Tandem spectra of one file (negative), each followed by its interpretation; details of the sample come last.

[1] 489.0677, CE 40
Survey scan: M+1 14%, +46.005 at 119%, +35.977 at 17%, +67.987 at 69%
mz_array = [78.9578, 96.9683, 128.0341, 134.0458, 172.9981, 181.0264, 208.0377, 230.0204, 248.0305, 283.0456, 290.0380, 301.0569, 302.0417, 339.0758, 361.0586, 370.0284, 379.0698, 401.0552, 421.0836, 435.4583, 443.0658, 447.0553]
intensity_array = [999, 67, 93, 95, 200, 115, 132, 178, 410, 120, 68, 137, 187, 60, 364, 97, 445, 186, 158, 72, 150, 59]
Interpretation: Unassigned. Observed at 5.3 min.

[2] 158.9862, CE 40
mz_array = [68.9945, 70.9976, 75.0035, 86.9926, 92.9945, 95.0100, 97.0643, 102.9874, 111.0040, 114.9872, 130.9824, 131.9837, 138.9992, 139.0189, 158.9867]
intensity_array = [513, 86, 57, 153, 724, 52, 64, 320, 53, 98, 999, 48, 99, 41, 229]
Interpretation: Best ion formula, uncertain: C4F5O-. Another ion of the same compound would help confirm this. Much of the strong signal is not assigned to this ion. The spectrum may be mixed. Observed at 5.4 min.

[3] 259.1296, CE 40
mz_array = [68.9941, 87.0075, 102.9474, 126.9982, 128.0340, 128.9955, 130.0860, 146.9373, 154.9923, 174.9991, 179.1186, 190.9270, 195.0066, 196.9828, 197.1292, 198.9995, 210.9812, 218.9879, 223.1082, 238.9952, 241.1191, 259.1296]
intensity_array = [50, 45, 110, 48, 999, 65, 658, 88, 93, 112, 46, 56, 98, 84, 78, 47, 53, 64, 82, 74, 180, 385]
ion = ["", "C3H3O3-", "", "", "C5H6NO3-", "", "C6H12NO2-", "", "", "", "C10H15N2O- (CH4O4 lost)", "", "", "", "C10H17N2O2- (CH2O3 lost)", "", "", "", "C11H15N2O3- (2 H2O lost)", "", "C11H17N2O4- (H2O lost)", "C11H19N2O5- precursor"]
Interpretation: Best ion formula, uncertain: C11H19N2O5-. Another ion of the same compound would help confirm this. The spectrum may be mixed. Observed at 5.4 min.

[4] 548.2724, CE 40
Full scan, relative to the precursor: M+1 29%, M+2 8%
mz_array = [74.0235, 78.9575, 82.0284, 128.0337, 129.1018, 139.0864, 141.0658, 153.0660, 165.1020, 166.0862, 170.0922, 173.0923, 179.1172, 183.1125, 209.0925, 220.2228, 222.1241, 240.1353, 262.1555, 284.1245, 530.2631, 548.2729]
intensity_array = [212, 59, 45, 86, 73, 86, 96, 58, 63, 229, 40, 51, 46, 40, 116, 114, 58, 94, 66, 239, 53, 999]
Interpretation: Not annotated. Observed at 5.4 min.

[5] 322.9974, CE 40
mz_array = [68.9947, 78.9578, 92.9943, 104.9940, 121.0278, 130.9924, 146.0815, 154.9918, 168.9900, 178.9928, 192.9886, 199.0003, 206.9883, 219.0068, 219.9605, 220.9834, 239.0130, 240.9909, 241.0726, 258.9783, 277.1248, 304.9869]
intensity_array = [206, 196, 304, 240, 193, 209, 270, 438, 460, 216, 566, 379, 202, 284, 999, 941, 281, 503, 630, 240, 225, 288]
ion = ["CF3-", "", "C3F3-", "", "C7H5O2-", "", "", "", "", "C4HF6O-", "C5F7-", "", "", "C9H3F4O2-", "", "C6F7O-", "C9H4F5O2- (CH2F2S lost)", "C6H4F7S- (C4H2O2 lost)", "", "", "", "C10H4F7OS- (H2O lost)"]
Interpretation: Best ion formula, uncertain: C10H6F7O2S-. The spectrum may be mixed. Observed at 5.5 min.

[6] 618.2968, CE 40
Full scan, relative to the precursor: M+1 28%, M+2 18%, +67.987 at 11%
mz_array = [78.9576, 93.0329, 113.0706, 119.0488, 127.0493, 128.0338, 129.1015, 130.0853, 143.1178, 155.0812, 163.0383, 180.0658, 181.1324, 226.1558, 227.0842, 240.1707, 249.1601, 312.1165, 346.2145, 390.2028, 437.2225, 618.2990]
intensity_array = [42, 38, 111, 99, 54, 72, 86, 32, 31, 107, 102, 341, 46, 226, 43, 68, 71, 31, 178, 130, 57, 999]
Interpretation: No confident match or formula. Observed at 5.5 min.

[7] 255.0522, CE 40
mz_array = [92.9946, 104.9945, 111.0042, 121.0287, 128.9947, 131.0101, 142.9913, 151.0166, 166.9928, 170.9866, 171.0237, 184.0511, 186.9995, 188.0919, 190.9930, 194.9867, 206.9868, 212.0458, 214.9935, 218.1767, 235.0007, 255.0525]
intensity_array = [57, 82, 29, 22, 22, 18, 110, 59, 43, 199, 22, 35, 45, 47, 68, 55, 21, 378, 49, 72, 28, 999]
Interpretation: Composition C12H7N4O3-; not identified further. The spectrum may be mixed. Observed at 5.6 min.

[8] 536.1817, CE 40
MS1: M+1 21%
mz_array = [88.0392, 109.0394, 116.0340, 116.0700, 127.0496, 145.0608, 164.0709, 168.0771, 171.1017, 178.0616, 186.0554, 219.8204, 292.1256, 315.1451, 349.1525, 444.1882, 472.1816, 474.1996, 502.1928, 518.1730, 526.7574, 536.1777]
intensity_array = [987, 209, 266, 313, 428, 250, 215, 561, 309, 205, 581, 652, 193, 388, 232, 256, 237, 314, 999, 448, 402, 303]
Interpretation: Mass differences fit H2S to 502.1928. Observed at 5.6 min.

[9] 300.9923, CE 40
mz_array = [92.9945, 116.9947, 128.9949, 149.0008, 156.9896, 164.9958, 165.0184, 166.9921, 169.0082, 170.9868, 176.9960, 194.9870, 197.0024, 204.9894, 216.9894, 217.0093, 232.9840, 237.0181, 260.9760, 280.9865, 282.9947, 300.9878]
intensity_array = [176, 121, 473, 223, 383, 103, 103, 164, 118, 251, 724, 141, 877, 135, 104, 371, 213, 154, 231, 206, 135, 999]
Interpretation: Reads as metal adduct ion. The spectrum may be mixed. Observed at 5.7 min.

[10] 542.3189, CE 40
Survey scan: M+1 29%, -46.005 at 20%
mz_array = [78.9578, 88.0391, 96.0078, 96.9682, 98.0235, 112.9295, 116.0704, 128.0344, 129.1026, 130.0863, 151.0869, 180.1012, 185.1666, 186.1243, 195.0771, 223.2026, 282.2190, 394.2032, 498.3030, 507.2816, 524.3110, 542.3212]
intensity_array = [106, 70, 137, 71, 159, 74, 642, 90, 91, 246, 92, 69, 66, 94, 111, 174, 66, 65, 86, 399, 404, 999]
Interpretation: Mass differences fit H2O + NH3 to 507.2816. Observed at 5.7 min.

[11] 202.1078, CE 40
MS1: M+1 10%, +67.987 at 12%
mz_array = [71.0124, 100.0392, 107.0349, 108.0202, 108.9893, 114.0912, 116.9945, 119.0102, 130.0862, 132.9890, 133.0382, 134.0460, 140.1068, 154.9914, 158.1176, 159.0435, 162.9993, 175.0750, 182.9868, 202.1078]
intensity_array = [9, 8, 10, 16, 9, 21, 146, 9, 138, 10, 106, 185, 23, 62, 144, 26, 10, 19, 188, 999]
ion = ["", "C4H6NO2-", "C3H7O4- (C6H9N lost)", "", "", "C6H12NO- (C3H4O3 lost)", "", "", "C6H12NO2- (C3H4O2 lost)", "", "", "C4H8NO4- (C5H8 lost)", "C8H14NO- (CH2O3 lost)", "", "C8H16NO2- (CO2 lost)", "", "", "", "", "C9H16NO4- precursor"]
Interpretation: Ion C9H16NO4-, likely [M-H]- of C9H17NO4; structure open. Likely class: Carboxylic acids and derivatives. Observed at 5.8 min.

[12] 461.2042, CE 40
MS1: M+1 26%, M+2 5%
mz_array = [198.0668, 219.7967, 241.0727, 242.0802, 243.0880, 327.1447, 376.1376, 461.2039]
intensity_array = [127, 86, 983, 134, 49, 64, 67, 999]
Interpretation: Candidate ion formulas, none certain: C20H34N2O8P- (75% of fragment height). Observed at 5.9 min.

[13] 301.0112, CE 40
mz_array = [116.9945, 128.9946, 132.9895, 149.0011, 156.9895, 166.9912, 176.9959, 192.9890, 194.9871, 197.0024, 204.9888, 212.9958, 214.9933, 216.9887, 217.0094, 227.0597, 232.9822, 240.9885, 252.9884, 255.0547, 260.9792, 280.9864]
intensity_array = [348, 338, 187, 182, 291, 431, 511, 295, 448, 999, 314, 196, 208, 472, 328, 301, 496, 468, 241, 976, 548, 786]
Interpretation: Mass differences fit C2H4O2 to 240.9885. The spectrum may be mixed. Observed at 5.9 min.

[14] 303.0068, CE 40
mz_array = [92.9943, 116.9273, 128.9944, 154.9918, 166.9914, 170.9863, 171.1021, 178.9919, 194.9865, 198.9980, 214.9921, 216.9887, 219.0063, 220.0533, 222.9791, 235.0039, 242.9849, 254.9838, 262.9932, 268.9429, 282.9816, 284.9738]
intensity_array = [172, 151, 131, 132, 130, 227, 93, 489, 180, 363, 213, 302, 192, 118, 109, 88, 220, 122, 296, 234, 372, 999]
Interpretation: No annotation. The spectrum may be mixed. Observed at 5.9 min.

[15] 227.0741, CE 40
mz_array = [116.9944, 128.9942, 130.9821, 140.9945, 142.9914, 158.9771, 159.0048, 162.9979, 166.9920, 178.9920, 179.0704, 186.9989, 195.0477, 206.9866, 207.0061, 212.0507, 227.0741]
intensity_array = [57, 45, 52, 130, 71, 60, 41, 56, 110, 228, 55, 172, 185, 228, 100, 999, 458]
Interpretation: Candidate ion formulas, none certain: C11H15O3S- (29% of fragment height). The spectrum may be mixed. Observed at 6.0 min.

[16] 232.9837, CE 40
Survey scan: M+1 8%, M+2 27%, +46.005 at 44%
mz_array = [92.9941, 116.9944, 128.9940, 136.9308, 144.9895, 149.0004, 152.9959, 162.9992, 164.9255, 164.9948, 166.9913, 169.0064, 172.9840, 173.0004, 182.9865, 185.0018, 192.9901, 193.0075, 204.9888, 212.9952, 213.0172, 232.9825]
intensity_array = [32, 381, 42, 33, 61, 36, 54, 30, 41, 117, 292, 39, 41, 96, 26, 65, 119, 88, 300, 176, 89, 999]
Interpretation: Best ion formula, uncertain: C7F7O-. Observed at 6.0 min.

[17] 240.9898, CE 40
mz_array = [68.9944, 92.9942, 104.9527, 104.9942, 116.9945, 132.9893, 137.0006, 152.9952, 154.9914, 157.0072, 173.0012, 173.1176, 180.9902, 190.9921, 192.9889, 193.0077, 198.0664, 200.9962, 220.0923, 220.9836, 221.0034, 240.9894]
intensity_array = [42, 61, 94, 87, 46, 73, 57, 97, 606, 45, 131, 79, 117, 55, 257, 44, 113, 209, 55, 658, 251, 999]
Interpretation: Mass differences fit HF to 220.9836. The spectrum may be mixed. Observed at 6.1 min.

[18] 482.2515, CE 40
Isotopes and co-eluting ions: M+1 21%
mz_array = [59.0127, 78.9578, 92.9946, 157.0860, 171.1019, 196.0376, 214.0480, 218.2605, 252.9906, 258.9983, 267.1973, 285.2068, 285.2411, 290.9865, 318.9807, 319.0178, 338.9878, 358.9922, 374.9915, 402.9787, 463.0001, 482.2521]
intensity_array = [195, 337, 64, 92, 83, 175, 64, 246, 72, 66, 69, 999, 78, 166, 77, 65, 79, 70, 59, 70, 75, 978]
ion = ["C2H3O2-", "O3P-", "", "C8H13O3-", "C9H15O3-", "C5H11NO5P-", "C5H13NO6P-", "", "", "C9H8O7P-", "", "C16H29O4-", "C17H33O3-", "", "", "", "", "", "", "", "", "C21H41NO9P- precursor"]
Interpretation: Probably LPE 14:1, C19H38NO7P, as [M+CH3COO]-. Observed at 6.5 min.

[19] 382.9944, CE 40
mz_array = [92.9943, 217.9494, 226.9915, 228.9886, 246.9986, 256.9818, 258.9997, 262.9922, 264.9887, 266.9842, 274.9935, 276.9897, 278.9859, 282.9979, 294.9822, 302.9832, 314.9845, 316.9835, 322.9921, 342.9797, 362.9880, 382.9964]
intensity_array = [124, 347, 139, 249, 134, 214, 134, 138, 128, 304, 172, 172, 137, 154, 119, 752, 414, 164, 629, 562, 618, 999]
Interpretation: Mass differences fit HF to 362.9880. The spectrum may be mixed. Observed at 6.6 min.

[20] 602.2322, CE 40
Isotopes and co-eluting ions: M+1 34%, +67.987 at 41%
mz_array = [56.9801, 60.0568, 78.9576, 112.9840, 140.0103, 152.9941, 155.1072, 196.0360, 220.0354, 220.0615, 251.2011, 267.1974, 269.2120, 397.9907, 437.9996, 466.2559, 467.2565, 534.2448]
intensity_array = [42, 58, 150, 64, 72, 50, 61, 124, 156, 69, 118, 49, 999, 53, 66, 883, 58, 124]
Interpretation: Candidate ion formulas, none certain: C34H37NO7P- (83% of fragment height). Observed at 6.9 min.

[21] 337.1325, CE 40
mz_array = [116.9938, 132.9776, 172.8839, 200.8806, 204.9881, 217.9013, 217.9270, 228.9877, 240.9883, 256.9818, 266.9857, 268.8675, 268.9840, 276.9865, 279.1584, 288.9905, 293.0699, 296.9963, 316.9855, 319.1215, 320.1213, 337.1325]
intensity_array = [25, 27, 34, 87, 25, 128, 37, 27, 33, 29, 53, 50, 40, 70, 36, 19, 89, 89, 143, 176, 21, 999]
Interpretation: Mass differences fit H2O to 319.1215. The spectrum may be mixed. Observed at 7.1 min.

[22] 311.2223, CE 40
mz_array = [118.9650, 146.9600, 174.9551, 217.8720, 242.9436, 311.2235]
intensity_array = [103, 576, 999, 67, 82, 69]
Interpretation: Best ion formula, uncertain: C18H31O4-. This spectrum alone may not be enough to confirm it. Much of the strong signal is not assigned to this ion. The spectrum may be mixed. Observed at 7.2 min.

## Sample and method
Source: Edwardsiella tarda
MS platform: Agilent 6470A
Sample: material: Bacterial cells; strain: ATCC 15947; treatment: control (no arginine); medium: M9 minimal medium; time: 5 h; sample source: Wild-type
Project: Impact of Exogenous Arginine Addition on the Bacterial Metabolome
